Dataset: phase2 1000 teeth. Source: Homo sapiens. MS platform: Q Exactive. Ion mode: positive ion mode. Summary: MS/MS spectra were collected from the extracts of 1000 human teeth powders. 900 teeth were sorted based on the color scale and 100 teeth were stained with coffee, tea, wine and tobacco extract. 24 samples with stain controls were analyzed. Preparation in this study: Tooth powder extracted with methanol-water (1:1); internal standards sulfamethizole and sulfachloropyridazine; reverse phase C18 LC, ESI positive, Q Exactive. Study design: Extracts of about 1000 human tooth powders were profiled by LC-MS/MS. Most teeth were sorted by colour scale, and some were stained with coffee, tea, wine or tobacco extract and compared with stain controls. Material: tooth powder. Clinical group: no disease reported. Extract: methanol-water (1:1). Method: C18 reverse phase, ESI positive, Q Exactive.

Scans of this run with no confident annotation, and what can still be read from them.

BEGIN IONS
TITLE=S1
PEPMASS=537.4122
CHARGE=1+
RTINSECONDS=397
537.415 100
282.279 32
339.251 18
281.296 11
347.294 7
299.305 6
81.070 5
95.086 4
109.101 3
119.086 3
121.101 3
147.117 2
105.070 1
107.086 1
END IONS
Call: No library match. No formula scored well. Small ions: 121.101 C9H13+, 119.086 C9H11+, 109.101 C8H13+, 95.086 C7H11+, 81.070 C6H9+.

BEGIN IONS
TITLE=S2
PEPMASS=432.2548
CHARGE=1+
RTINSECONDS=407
309.279 100 C20H37O2+ (loss of C3H2NNaOS)
119.086 16 C9H11+
432.256 10 C23H39NNaO3S+ (precursor)
135.080 5 C9H11O+
95.086 3
83.086 3
107.086 3
97.101 3
89.060 2
133.086 2
END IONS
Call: Likely formula C23H39NO3S ([M+Na]+, ion C23H39NNaO3S+). Another ion of the same compound would help confirm this.

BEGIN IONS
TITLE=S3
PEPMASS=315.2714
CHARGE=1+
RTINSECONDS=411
315.272 100 C19H39OS+ (precursor)
97.101 60 C7H13+
83.086 55 C6H11+
111.117 26 C8H15+
85.101 15 C6H13+
125.133 8 C9H17+ (loss of C10H22OS)
95.085 4 C7H11+
81.070 4 C6H9+
245.194 3 C14H29OS+ (loss of C5H10)
149.060 3
113.060 2
231.178 1
217.162 1
259.210 1
END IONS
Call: Likely formula C19H38OS ([M+H]+, ion C19H39OS+). A better scan would help confirm this.

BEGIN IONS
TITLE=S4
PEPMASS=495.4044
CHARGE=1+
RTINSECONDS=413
441.373 100 C30H49O2+ (loss of 3 H2O)
97.101 56 C7H13+
85.029 52 C4H5O2+
95.086 52 C7H11+
83.086 51 C6H11+
81.070 49 C6H9+
459.382 42 C30H51O3+ (loss of 2 H2O)
317.247 36
477.395 36 C30H53O4+ (loss of H2O)
111.117 33 C8H15+
109.101 33 C8H13+
135.117 32 C10H15+
133.101 30 C10H13+
121.101 28 C9H13+
END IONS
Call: Tentative composition C30H55O5+. A better scan would help confirm this.

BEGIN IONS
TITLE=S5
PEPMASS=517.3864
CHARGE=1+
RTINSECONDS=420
237.146 100 C12H22NaO3+
517.386 43 C30H54NaO5+ (precursor)
239.162 29 C12H24NaO3+
303.229 11 C18H32NaO2+
301.214 7 C18H30NaO2+
321.241 4
95.085 3
293.208 3
235.131 2
END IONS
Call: Tentative composition C30H54NaO5+. Another ion of the same compound would help confirm this.

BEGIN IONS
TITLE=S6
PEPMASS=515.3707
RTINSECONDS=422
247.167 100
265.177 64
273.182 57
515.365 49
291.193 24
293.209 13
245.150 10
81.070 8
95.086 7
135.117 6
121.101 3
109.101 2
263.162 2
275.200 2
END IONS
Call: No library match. No formula scored well. Small ions: 135.117 C10H15+, 95.086 C7H11+, 81.070 C6H9+.

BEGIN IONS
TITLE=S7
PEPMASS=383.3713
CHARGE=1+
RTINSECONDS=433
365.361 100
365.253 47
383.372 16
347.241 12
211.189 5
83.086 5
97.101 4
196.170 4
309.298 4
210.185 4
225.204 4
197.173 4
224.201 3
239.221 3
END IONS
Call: Tentative composition C24H48NO2+. What was isolated is the M+1 isotope of that ion.

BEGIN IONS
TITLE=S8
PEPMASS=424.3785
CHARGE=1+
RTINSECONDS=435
394.368 100 C25H48NO2+ (loss of CH2O)
424.379 31 C26H50NO3+ (precursor)
406.369 14 C26H48NO2+ (loss of H2O)
168.139 9 C10H18NO+
376.358 6 C25H46NO+ (loss of CH4O2)
95.086 3
END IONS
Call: A weak lead: Cer 26:2;O2, C26H49NO3, [M+H]+.

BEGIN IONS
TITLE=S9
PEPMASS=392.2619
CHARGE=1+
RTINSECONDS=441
360.236 100 C22H34NOS+ (loss of CH4O)
342.225 71 C22H32NS+ (loss of CH6O2)
392.262 42 C23H38NO2S+ (precursor)
152.053 9 C8H10NS+
81.070 9 C6H9+
332.241 8 C21H34NS+ (loss of C2H4O2)
95.085 8 C7H11+
166.069 5 C9H12NS+
126.037 5 C6H8NS+
272.147 4
234.131 4
109.101 4
218.100 3
93.070 3
END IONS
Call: Tentative composition C23H38NO2S+.

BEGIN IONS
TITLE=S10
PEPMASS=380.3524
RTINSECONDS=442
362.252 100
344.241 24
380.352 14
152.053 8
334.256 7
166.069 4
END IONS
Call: Tentative composition C24H46NO2+. Another ion of the same compound would help confirm this. Much of the strong signal is not assigned to this ion.
